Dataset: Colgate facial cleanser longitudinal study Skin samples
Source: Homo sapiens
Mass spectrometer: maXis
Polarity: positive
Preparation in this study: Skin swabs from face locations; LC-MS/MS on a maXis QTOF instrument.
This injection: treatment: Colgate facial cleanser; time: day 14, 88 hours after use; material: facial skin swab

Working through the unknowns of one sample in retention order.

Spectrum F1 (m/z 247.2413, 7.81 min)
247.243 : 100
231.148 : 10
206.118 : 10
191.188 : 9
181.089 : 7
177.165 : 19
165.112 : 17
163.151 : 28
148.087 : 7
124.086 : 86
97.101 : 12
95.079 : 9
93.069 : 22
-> Best ion formula, uncertain: C18H31+. Another ion of the same compound would help confirm this.

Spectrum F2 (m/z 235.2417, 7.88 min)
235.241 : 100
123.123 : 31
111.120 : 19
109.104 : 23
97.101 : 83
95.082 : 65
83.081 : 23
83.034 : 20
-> The ion is C17H31+.

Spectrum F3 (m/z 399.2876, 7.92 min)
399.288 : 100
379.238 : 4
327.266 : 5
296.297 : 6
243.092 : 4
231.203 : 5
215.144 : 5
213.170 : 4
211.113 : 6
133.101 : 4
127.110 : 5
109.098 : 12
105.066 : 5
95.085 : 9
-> Best ion formula, uncertain: C24H40NaO3+. Another ion of the same compound would help confirm this.

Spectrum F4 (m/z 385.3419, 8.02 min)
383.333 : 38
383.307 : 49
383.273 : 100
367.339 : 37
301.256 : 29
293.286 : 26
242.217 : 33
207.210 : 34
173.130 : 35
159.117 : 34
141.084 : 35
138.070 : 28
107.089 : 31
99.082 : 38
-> By mass alone: 159.117 C12H15+.

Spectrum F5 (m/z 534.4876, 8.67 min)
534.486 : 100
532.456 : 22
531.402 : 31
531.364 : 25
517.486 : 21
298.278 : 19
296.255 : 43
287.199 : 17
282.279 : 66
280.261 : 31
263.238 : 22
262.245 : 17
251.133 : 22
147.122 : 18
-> Best ion formula, uncertain: C34H64NO3+.

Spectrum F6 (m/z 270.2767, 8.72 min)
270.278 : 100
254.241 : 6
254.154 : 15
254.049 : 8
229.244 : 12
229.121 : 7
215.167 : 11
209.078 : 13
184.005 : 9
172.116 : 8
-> Best ion formula, uncertain: C17H36NO+. This scan alone may not settle the call.

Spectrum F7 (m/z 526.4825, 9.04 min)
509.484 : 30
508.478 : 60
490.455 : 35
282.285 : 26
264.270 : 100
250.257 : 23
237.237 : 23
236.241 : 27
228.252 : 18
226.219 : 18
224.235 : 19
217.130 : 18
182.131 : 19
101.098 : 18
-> Best ion formula, uncertain: C32H64NO4+.

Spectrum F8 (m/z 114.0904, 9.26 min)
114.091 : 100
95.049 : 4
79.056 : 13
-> Best ion formula, uncertain: C6H12NO+. This scan alone may not settle the call.
